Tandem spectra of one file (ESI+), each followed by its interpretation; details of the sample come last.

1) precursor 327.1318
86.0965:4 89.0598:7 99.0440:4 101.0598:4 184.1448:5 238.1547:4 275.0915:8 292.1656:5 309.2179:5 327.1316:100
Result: Ion C16H20N2NaO4+, likely [M+Na]+ of C16H20N2O4; structure open. Another ion of the same compound would help confirm this. Observed at 2.6 min.
Peak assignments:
  86.0965 = C5H12N+
  99.0440 = C5H7O2+
  101.0598 = C5H9O2+
  327.1316 = C16H20N2NaO4+ (precursor)

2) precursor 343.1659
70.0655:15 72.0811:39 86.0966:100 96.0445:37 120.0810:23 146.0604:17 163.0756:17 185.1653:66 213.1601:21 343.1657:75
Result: Ion C19H23N2O4+, likely [M+H]+ of C19H22N2O4; structure open. Class: Carboxylic acids and derivatives. A better scan would help confirm this. Observed at 2.7 min.
Peak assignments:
  70.0655 = C4H8N+
  72.0811 = C4H10N+
  86.0966 = C5H12N+
  96.0445 = C5H6NO+
  120.0810 = C8H10N+
  146.0604 = C9H8NO+
  163.0756 = C10H11O2+
  343.1657 = C19H23N2O4+ (precursor)

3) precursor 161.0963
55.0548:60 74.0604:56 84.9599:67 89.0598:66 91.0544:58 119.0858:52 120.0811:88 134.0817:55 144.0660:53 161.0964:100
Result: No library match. No formula scored well. Precursor loses C2H2O to 119.0858. By mass alone: 120.0811 C8H10N+, 119.0858 C9H11+, 91.0544 C7H7+, 55.0548 C4H7+. Observed at 2.7 min.

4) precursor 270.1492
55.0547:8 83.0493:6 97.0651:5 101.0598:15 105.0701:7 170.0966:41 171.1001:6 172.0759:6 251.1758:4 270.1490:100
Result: Best ion formula, uncertain: C17H20NO2+. Observed at 2.8 min.
Candidates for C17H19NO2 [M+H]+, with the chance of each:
  4-(2-phenylanilino)pentanoic acid, CC(CCC(=O)O)Nc1ccccc1-c1ccccc1 (0.09)
  4-(4-phenylanilino)pentanoic acid, CC(CCC(=O)O)Nc1ccc(-c2ccccc2)cc1 (0.03)
  not listed (0.88)
Peak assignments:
  55.0547 = C4H7+
  83.0493 = C5H7O+
  97.0651 = C6H9O+
  101.0598 = C5H9O2+
  105.0701 = C8H9+
  170.0966 = C12H12N+
  172.0759 = C11H10NO+ loss of C6H10O
  270.1490 = C17H20NO2+ (precursor)

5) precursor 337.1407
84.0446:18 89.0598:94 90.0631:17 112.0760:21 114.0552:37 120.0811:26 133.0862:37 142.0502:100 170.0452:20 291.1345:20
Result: Ion C16H21N2O6+, likely [M+H]+ of C16H20N2O6; structure open. A better scan would help confirm this. Observed at 2.8 min.
Peak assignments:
  84.0446 = C4H6NO+
  89.0598 = C4H9O2+
  112.0760 = C6H10NO+
  114.0552 = C5H8NO2+
  120.0811 = C8H10N+
  133.0862 = C6H13O3+
  142.0502 = C6H8NO3+
  170.0452 = C7H8NO4+
  291.1345 = C15H19N2O4+ loss of CH2O2

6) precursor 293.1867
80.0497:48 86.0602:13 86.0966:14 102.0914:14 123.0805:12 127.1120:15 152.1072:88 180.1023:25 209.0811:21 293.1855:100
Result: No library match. Tentative formulas, best first: C16H25N2O3+ 0.43. By mass alone: 152.1072 C9H14NO+, 127.1120 C8H15O+, 123.0805 C8H11O+, 102.0914 C5H12NO+, 86.0966 C5H12N+, 86.0602 C4H8NO+, 80.0497 C5H6N+. Observed at 2.9 min.

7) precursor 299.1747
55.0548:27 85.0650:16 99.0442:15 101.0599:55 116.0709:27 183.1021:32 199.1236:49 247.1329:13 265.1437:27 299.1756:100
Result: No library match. No formula scored well. By mass alone: 116.0709 C5H10NO2+, 101.0599 C5H9O2+, 99.0442 C5H7O2+, 85.0650 C5H9O+, 55.0548 C4H7+. Observed at 3.0 min.

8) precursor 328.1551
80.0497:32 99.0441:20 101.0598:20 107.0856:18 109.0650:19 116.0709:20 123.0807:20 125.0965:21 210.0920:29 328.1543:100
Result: Best ion formula, uncertain: C19H22NO4+. Observed at 3.0 min.
Peak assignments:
  80.0497 = C5H6N+
  99.0441 = C5H7O2+
  101.0598 = C5H9O2+
  107.0856 = C8H11+
  109.0650 = C7H9O+
  116.0709 = C5H10NO2+
  123.0807 = C8H11O+
  125.0965 = C8H13O+
  210.0920 = C14H12NO+
  328.1543 = C19H22NO4+ (precursor)

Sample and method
Sample origin: Homo sapiens
Instrument: Q Exactive
Study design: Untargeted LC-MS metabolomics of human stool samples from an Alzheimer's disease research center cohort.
Material: stool
Title: U19 Stanford ADRC Samples
